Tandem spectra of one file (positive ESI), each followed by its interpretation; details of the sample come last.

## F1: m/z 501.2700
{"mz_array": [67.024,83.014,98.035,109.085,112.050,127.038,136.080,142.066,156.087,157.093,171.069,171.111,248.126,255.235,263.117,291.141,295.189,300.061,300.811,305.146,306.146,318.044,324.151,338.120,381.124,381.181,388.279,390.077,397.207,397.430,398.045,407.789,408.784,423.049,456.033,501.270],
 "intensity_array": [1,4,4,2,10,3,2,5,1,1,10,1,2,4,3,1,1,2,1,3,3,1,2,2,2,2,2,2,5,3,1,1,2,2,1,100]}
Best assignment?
Small ions: 142.066 C10H8N+, 98.035 C3H4N3O+, 83.014 C4H3O2+. RT 373 s.

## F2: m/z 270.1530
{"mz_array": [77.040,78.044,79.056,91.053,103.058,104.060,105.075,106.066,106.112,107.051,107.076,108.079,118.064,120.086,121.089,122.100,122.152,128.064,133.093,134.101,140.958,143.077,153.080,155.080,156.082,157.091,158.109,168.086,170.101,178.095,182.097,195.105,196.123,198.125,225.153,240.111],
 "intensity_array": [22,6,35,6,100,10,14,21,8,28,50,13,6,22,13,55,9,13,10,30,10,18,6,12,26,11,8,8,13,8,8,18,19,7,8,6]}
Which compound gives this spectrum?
Small ions: 106.066 C7H8N+. RT 304 s.

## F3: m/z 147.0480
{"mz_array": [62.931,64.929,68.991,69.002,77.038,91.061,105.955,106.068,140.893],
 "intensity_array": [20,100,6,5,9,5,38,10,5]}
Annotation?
Likely inorganic or metal-containing ion. RT 371 s.

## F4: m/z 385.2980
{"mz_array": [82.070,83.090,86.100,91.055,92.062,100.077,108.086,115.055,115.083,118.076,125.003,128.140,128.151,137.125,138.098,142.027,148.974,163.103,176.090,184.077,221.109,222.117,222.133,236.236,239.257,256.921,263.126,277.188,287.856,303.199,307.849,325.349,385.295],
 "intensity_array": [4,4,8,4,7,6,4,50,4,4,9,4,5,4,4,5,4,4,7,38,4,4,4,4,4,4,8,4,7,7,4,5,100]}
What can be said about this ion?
Small ions: 115.055 C9H7+, 100.077 C5H10NO+, 91.055 C7H7+. RT 460 s.

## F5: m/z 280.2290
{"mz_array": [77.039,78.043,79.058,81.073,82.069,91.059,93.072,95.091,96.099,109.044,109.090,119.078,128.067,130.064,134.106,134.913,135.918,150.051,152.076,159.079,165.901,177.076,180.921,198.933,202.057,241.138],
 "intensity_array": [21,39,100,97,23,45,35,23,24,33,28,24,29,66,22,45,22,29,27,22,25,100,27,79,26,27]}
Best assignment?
Tentative composition C17H30NO2+. Much of the strong signal is not assigned to this ion. RT 315 s.

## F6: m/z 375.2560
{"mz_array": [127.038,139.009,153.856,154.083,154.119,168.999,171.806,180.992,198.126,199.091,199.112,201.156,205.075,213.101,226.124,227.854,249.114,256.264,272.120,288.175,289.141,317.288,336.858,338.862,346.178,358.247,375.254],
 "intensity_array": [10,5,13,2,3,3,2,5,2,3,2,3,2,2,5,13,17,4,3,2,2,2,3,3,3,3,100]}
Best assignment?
Tentative composition C23H35O4+. RT 418 s.

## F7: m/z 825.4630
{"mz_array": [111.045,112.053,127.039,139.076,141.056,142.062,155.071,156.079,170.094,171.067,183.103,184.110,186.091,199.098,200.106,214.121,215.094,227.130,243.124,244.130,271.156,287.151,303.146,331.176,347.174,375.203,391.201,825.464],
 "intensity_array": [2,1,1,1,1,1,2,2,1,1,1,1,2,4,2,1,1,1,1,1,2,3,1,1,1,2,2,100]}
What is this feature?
Small ions: 155.071 C8H11O3+, 142.062 C5H8N3O2+, 141.056 C7H9O3+, 111.045 C6H7O2+. RT 472 s.

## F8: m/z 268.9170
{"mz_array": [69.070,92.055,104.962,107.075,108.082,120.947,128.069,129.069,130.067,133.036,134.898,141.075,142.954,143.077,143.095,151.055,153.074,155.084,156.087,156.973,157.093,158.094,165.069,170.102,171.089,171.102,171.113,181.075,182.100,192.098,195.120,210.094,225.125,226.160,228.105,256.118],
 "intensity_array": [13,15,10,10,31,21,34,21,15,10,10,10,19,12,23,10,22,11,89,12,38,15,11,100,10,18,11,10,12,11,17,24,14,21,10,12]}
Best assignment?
Unknown. RT 298 s.

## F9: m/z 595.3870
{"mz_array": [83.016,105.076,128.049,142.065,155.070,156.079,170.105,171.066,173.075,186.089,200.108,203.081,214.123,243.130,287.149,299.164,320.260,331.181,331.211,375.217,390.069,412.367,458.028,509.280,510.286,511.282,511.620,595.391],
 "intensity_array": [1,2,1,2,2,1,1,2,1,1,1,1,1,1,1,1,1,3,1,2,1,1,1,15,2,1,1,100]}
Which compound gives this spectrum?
Tentative composition C33H55O9+. RT 399 s.
Peak assignments: 171.066: C8H11O4+; 509.280: C27H41O9+ (loss of C6H14); 595.391: precursor

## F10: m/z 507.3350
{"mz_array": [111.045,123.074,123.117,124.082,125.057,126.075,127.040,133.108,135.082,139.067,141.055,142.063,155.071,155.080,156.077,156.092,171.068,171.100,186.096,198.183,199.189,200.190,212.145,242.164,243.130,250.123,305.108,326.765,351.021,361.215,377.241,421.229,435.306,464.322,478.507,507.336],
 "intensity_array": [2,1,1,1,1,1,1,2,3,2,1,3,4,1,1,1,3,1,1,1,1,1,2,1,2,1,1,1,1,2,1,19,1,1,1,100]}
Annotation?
Ion formula C29H47O7+; adduct and structure open. RT 408 s.

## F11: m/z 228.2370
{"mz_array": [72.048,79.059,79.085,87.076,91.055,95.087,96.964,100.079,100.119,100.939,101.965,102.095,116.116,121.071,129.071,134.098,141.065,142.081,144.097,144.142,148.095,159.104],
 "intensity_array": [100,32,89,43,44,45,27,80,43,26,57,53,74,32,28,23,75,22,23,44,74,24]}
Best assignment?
Unknown. RT 413 s.

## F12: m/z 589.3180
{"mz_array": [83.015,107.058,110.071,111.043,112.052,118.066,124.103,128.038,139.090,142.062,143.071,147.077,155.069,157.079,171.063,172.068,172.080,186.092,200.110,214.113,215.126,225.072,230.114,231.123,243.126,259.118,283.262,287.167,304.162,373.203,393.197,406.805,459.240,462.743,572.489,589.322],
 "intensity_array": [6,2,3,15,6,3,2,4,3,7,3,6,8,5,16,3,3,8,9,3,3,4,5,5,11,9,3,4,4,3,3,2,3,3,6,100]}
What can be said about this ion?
Small ions: 147.077 C5H11N2O3+, 143.071 C7H11O3+, 142.062 C5H8N3O2+, 118.066 C8H8N+, 110.071 C5H8N3+. Possible markers: 110.071 (histidine immonium). RT 362 s.

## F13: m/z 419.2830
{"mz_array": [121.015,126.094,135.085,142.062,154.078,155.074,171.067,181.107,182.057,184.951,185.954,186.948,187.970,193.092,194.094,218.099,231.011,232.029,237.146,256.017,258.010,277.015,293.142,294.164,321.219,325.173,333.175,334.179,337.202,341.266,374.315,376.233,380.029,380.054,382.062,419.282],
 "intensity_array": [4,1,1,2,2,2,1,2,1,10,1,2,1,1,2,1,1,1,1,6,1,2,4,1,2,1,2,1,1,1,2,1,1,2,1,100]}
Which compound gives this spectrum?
Tentative composition C25H39O5+. A better scan would help confirm this. RT 415 s.

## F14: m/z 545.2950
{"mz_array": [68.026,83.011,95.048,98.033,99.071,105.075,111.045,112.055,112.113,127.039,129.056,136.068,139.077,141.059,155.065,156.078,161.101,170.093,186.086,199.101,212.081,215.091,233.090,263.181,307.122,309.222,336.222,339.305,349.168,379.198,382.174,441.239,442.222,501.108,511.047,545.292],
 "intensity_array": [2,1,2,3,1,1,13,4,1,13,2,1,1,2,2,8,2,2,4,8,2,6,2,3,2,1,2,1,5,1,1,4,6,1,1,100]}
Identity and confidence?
Small ions: 170.093 C7H12N3O2+, 156.078 C6H10N3O2+, 129.056 C6H9O3+, 112.113 C7H14N+, 111.045 C6H7O2+. RT 362 s.

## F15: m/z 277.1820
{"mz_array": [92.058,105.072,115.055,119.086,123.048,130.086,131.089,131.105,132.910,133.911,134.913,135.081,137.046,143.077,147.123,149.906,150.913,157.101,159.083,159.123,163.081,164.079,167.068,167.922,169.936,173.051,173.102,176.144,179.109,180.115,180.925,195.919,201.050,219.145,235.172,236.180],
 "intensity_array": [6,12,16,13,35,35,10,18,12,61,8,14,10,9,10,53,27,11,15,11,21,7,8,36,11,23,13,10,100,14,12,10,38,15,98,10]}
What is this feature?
Ion formula C17H25O3+; adduct and structure open. Much of the strong signal is not assigned to this ion. RT 365 s.

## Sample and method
Sample origin: Bacillus velezensis
Mass spectrometer: Xevo G2 Q-Tof
Study design: Bacillus velezensis was grown alone and in co-culture with the pathogens Burkholderia glumae, Gaeumannomyces graminis and Rhizoctonia solani on LB or PDA. Extracts from monocultures, co-culture zones and interaction zones were compared with medium blanks to study metabolites produced during antagonism.
Preparation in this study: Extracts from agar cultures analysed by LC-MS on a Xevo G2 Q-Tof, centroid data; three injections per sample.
Treatment: monoculture (no co-culture partner)
Medium: LB
Study: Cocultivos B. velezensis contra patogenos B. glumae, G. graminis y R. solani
